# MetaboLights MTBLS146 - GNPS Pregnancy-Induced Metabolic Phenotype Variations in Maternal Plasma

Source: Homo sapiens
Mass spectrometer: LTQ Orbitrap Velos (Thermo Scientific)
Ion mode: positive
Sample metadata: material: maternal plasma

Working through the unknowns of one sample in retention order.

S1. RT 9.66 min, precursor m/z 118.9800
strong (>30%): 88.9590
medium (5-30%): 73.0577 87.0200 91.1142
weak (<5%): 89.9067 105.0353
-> Reads as inorganic or metal-containing ion. This scan alone may not settle the call.

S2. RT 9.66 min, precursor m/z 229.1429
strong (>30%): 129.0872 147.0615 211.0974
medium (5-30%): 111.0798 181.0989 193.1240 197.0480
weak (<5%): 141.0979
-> Ion formula probably C12H21O4+. This scan alone may not settle the call. Much of the strong signal is not assigned to this ion.

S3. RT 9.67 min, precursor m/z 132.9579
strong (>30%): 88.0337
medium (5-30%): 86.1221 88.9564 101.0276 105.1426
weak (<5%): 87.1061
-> Reads as inorganic or metal-containing ion. This scan alone may not settle the call.

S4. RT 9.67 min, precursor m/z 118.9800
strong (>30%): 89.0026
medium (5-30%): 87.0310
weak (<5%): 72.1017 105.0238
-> Reads as inorganic or metal-containing ion. This scan alone may not settle the call.

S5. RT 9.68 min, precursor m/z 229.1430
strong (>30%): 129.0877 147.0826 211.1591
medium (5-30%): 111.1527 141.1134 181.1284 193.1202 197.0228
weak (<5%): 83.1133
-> Ion formula probably C12H21O4+. This scan alone may not settle the call. Much of the strong signal is not assigned to this ion.

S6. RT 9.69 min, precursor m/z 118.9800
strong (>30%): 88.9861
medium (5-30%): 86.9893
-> Reads as inorganic or metal-containing ion. This scan alone may not settle the call.

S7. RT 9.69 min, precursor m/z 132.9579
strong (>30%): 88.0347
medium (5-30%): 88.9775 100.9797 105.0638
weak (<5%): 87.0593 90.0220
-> Reads as inorganic or metal-containing ion. This scan alone may not settle the call.

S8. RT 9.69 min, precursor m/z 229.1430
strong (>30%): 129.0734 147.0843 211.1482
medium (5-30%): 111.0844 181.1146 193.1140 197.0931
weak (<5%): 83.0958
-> Ion formula C12H21O4+; adduct and structure open. This scan alone may not settle the call. Much of the strong signal is not assigned to this ion.

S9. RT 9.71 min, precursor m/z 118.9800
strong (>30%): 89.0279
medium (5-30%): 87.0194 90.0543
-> Reads as inorganic or metal-containing ion. This scan alone may not settle the call.

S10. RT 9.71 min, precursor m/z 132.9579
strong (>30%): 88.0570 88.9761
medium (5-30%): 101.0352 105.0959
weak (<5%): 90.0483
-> Reads as inorganic or metal-containing ion. This scan alone may not settle the call.

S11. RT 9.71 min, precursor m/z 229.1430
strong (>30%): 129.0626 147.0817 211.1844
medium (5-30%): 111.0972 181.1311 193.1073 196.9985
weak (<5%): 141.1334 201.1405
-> Ion formula probably C12H21O4+. This scan alone may not settle the call. Much of the strong signal is not assigned to this ion.

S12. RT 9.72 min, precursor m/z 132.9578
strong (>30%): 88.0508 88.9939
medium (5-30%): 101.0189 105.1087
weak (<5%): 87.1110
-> Reads as inorganic or metal-containing ion. This scan alone may not settle the call.

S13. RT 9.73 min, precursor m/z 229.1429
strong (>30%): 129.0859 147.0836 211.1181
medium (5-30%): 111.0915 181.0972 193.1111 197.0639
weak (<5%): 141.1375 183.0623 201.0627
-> Ion formula probably C12H21O4+. This scan alone may not settle the call. Much of the strong signal is not assigned to this ion.

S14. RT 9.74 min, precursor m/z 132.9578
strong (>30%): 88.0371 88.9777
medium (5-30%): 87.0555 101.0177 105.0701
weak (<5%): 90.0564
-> Reads as inorganic or metal-containing ion. This scan alone may not settle the call.

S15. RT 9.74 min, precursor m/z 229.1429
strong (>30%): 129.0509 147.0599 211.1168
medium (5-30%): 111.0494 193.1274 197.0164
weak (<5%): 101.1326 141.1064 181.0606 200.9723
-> Ion formula probably C12H21O4+. This scan alone may not settle the call. Much of the strong signal is not assigned to this ion.
